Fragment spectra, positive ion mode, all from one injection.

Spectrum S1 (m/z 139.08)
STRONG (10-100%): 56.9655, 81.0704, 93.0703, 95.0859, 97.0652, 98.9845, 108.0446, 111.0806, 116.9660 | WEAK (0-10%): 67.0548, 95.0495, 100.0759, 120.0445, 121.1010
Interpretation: No annotation. Retention time: 10.5 min.

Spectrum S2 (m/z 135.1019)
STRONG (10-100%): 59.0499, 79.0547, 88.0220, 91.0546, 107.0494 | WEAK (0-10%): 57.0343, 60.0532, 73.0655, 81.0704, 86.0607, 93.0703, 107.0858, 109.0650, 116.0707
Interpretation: Small ions: 73.0655 C4H9O+, 59.0499 C3H7O+. Retention time: 10.5 min.

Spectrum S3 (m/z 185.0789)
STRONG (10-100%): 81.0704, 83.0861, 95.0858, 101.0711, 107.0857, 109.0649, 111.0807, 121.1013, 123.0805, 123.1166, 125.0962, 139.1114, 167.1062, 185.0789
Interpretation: Small ions: 83.0861 C6H11+. Retention time: 10.5 min.

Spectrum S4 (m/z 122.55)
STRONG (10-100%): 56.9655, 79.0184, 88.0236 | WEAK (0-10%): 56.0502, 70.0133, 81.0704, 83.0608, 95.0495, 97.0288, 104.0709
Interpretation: Not annotated. Retention time: 10.5 min.

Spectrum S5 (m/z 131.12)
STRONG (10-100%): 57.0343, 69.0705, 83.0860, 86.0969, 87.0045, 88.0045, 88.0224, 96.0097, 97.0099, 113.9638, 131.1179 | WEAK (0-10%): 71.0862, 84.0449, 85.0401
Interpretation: Small ions: 86.0969 C5H12N+, 83.0860 C6H11+, 71.0862 C5H11+, 69.0705 C5H9+, 57.0343 C3H5O+. Retention time: 10.5 min.

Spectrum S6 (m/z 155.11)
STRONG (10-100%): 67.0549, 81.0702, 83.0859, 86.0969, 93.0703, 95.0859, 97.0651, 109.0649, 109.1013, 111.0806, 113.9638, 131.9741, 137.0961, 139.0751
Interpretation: No confident match or formula. Retention time: 10.5 min.

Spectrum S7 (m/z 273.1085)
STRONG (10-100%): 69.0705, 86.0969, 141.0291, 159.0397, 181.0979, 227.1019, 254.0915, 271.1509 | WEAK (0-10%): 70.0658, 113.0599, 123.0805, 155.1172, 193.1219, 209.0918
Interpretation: Small ions: 141.0291 C5H5N2O3+, 113.0599 C6H9O2+, 86.0969 C5H12N+, 70.0658 C4H8N+, 69.0705 C5H9+. Often a marker: 86.0969 (leucine or isoleucine immonium); isomers are possible. Retention time: 10.5 min.

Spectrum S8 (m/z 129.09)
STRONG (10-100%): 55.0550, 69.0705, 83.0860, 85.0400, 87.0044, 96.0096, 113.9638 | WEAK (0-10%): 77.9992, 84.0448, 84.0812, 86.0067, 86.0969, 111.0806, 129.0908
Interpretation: Small ions: 111.0806 C7H11O+, 85.0400 C3H5N2O+, 84.0812 C5H10N+, 84.0448 C4H6NO+, 83.0860 C6H11+, 69.0705 C5H9+, 55.0550 C4H7+. Retention time: 10.5 min.

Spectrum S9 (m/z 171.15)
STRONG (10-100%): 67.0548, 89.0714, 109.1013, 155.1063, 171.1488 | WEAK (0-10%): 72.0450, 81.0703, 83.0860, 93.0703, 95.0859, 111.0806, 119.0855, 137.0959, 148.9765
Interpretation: Small ions: 111.0806 C7H11O+, 109.1013 C8H13+, 95.0859 C7H11+, 89.0714 C3H9N2O+, 83.0860 C6H11+, 72.0450 C3H6NO+, 67.0548 C5H7+. Retention time: 10.5 min.

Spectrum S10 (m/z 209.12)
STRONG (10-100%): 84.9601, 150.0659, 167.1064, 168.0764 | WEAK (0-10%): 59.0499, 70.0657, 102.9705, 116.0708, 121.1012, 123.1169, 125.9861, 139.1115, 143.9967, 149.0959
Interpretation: Unassigned. Retention time: 10.6 min.

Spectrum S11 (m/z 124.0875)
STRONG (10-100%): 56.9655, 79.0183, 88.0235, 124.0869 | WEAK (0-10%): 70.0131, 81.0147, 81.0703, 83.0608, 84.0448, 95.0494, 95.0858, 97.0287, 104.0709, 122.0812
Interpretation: Small ions: 83.0608 C4H7N2+. Retention time: 10.6 min.

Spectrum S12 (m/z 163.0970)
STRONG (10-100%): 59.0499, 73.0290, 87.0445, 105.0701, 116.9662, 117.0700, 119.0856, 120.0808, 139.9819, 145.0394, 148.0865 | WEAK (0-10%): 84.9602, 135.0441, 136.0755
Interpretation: Small ions: 120.0808 C8H10N+, 87.0445 C4H7O2+, 73.0290 C3H5O2+, 59.0499 C3H7O+. Retention time: 10.6 min.

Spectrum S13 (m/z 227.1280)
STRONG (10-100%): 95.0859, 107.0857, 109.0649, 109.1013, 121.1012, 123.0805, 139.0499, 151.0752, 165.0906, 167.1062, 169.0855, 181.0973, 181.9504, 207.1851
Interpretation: Small ions: 121.1012 C9H13+, 109.1013 C8H13+, 109.0649 C7H9O+, 107.0857 C8H11+, 95.0859 C7H11+. Retention time: 10.6 min.

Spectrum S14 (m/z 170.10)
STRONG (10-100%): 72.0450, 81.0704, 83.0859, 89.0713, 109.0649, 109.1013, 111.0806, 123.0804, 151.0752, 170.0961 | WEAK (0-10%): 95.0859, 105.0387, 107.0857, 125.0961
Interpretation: Small ions: 109.1013 C8H13+, 107.0857 C8H11+, 95.0859 C7H11+, 89.0713 C3H9N2O+, 83.0859 C6H11+, 81.0704 C6H9+. Retention time: 10.6 min.

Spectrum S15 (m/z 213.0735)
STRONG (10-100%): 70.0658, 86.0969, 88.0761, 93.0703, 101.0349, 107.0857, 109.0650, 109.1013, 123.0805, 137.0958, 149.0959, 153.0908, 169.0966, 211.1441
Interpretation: Small ions: 70.0658 C4H8N+. Often a marker: 70.0658 (proline immonium); isomers are possible. Retention time: 10.6 min.

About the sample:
Sample origin: Nostoc punctiforme
Acquired on: Q Exactive
Preparation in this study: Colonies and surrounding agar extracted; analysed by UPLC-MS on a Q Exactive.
Medium: BG110 agar (no nitrogen)
Strain: ATCC 29133 (PCC 73102)
Extract: colony and surrounding agar
Genotype: wild type
Title: Nostoc punctiforme ATCC 29133
MassIVE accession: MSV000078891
